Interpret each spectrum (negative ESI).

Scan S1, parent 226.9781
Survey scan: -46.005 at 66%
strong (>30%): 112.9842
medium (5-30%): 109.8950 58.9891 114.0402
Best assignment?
Likely inorganic or metal-containing ion. Estimated probability 0.65. Elutes at 10.3 min. CE 21.5.

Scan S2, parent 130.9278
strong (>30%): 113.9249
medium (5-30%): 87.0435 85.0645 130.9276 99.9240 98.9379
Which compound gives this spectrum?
Likely inorganic or metal-containing ion. Estimated probability 0.80. The spectrum may be mixed. Elutes at 10.3 min. CE 21.5.

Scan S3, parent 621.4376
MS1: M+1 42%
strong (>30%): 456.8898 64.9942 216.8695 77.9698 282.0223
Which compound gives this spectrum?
Best ion formula, uncertain: C36H61O8-. Much of the strong signal is not assigned to this ion. Elutes at 10.3 min. CE 21.5.

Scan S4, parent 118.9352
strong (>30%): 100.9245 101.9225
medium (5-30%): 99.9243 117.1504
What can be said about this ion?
Likely inorganic or metal-containing ion. A better scan would help confirm this. Estimated probability 0.78. The spectrum may be mixed. Elutes at 10.3 min. CE 21.5.

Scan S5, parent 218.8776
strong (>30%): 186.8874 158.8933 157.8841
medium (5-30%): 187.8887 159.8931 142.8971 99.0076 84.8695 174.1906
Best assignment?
Likely inorganic or metal-containing ion. Estimated probability 0.80. The spectrum may be mixed. Elutes at 10.3 min. CE 21.5.

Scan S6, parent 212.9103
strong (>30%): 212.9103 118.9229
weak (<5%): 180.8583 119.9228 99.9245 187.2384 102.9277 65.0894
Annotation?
Likely inorganic or metal-containing ion. Estimated probability 0.80. Elutes at 10.3 min. CE 21.5.

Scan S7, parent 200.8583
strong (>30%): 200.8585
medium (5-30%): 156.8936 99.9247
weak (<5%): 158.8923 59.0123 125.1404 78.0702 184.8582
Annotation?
Likely inorganic or metal-containing ion. Estimated probability 0.80. Elutes at 10.3 min. CE 21.5.

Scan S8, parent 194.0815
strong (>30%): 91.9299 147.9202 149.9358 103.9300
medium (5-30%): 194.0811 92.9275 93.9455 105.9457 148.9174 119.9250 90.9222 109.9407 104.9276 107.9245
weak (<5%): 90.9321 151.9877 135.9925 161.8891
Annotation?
Likely inorganic or metal-containing ion. Estimated probability 0.80. The spectrum may be mixed. Elutes at 10.3 min. CE 21.5.

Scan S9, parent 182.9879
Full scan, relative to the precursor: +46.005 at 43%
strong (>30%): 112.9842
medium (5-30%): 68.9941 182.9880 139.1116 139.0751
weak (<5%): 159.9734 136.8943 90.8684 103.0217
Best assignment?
Likely inorganic or metal-containing ion. A better scan would help confirm this. Estimated probability 0.78. Elutes at 10.3 min. CE 21.5.

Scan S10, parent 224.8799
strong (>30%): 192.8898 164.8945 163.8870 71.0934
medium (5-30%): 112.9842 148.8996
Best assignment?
Likely inorganic or metal-containing ion. Estimated probability 0.80. Elutes at 10.3 min. CE 21.5.

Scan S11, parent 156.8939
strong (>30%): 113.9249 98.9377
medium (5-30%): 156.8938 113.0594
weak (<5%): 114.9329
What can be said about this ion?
Likely inorganic or metal-containing ion. Estimated probability 0.80. The spectrum may be mixed. Elutes at 10.3 min. CE 21.5.

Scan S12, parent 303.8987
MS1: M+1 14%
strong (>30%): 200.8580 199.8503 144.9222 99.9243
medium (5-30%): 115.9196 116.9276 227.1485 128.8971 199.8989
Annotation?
Likely inorganic or metal-containing ion. Estimated probability 0.80. Elutes at 10.3 min. CE 21.5.

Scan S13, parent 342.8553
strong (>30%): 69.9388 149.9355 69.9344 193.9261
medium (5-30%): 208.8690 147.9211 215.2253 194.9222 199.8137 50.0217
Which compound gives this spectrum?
Likely inorganic or metal-containing ion. Estimated probability 0.80. Elutes at 10.3 min. CE 21.5.

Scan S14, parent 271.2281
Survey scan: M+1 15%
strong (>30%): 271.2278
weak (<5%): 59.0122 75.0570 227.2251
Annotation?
Best ion formula, uncertain: C16H31O3-. Elutes at 10.3 min. CE 21.5.

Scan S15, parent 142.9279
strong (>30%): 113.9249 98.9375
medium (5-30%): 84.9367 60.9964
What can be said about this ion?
Likely inorganic or metal-containing ion. Estimated probability 0.80. Elutes at 10.3 min. CE 21.5.

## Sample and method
Species: Solanum lycopersicum
Acquired on: Thermo Q Exactive Plus Orbitrap
Preparation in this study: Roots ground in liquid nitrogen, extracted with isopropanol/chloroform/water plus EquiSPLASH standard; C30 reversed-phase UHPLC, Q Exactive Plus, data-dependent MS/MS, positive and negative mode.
Material: roots
Method: C30 reversed phase, negative mode
Extract: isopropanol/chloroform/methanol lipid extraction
Strain: Moneymaker
Treatment: hypoxia (48 h waterlogging)
Project: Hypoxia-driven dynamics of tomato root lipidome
